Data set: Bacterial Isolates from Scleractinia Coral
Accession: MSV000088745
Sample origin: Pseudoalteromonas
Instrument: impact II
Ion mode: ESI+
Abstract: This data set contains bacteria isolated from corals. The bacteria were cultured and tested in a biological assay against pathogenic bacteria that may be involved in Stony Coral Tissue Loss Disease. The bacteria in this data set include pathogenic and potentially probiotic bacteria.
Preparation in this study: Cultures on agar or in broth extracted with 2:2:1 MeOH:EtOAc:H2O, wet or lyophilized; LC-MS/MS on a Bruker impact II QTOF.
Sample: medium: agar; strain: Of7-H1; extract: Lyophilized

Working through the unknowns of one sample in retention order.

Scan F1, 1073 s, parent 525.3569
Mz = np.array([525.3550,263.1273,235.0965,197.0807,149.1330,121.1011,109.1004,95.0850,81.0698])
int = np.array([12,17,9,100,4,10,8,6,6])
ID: Tentative formulas, best first: C33H49O5+, score 0.73; C26H54O8P+, score 0.11. The first would be C33H48O5 as [M+H]+. If C33H49O5+: fragments: 263.1273 C15H19O4+, 235.0965 C13H15O4+, 197.0807 C10H13O4+, 149.1330 C11H17+, 121.1011 C9H13+, 109.1004 C8H13+, 95.0850 C7H11+, 81.0698 C6H9+.

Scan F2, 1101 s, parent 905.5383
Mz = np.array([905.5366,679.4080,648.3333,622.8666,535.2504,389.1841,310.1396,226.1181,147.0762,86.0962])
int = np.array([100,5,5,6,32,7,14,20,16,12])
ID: Low-mass fragments fit 147.0762 C5H11N2O3+, 86.0962 C5H12N+. Possible markers: 86.0962 (leucine or isoleucine immonium).

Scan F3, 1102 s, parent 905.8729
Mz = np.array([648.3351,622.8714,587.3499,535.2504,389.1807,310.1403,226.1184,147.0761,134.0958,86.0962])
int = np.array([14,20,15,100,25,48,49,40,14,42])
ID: Low-mass fragments fit 147.0761 C5H11N2O3+, 134.0958 C9H12N+, 86.0962 C5H12N+. Possible markers: 86.0962 (leucine or isoleucine immonium).

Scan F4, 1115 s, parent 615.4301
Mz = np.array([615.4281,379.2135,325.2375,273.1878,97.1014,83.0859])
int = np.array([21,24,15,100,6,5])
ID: Tentative formulas, best first: C34H65O5P2+, score 0.10. Low-mass fragments fit 97.1014 C7H13+, 83.0859 C6H11+.

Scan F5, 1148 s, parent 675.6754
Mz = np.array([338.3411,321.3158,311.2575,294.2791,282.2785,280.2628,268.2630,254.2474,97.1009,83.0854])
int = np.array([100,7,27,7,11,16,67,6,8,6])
ion = ["C22H44NO+","C22H41O+","","C19H36NO+","C18H36NO+","C18H34NO+","C17H34NO+","C16H32NO+","C7H13+","C6H11+"]
ID: A weak lead: FA 22:1 amide, C22H43NO, [2M+H]+. Another ion of the same compound would help confirm this.

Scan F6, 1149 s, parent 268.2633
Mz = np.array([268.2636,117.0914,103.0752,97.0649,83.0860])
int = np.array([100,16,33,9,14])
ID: Ion formula probably C17H34NO+.

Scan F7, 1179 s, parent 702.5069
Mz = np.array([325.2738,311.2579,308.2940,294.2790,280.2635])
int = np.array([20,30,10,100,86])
ion = ["C20H37O3+","C19H35O3+","C20H38NO+","C19H36NO+","C18H34NO+"]
ID: [M+H]+ of C38H72NO8P; a weak lead is CCCCCCC=CCCCCCCCC(=O)OCC(O)COP(=O)(O)OCCNC(=O)CCCCCCCC=CCCCCCCC or something close to it.
Ranked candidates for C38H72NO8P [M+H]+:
  CCCCCCC=CCCCCCCCC(=O)OCC(O)COP(=O)(O)OCCNC(=O)CCCCCCCC=CCCCCCCC, p=0.36
  CCCCCCC=CCCCCCCCC(=O)NCCOP(=O)(O)OCC(O)COC(=O)CCCCCCCC=CCCCCCCC, p=0.23
  something else, p=0.41

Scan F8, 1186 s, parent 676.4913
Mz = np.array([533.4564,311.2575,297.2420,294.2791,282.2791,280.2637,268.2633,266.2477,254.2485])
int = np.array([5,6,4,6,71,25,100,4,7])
ion = ["C34H61O4+","C19H35O3+","C18H33O3+","C19H36NO+","C18H36NO+","C18H34NO+","C17H34NO+","C17H32NO+","C16H32NO+"]
ID: Probably PE 31:1, C36H70NO8P, as [M+H]+.

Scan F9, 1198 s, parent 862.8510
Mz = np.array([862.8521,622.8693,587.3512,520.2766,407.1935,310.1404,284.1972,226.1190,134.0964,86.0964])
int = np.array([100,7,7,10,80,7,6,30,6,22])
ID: Low-mass fragments fit 134.0964 C9H12N+, 86.0964 C5H12N+. Possible markers: 86.0964 (leucine or isoleucine immonium).

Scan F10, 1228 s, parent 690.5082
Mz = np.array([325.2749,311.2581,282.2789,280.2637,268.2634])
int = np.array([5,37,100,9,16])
ion = ["C20H37O3+","C19H35O3+","C18H36NO+","C18H34NO+","C17H34NO+"]
ID: [M+H]+ of C37H72NO8P; a weak lead is CCCCCCCC=CCCCCCCCC(=O)NCCOP(=O)(O)OCC(O)COC(=O)CCCCCCCCCCCCCC or something close to it.
Ranked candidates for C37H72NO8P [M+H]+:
  LNAPE 16:1/N-16:0, CCCCCCC=CCCCCCCCC(=O)OCC(O)COP(=O)(O)OCCNC(=O)CCCCCCCCCCCCCCC, p=0.15
  CCCCCCCC=CCCCCCCCC(=O)NCCOP(=O)(O)OCC(O)COC(=O)CCCCCCCCCCCCCC, p=0.06
  something else, p=0.79

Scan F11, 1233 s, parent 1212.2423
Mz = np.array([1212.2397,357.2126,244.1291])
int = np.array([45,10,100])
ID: Ion formula probably C59H48Cl2N7O18+.

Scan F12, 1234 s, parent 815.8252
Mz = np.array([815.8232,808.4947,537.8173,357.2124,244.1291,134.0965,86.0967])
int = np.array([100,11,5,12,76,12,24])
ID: Low-mass fragments fit 134.0965 C9H12N+, 86.0967 C5H12N+. Possible markers: 86.0967 (leucine or isoleucine immonium).
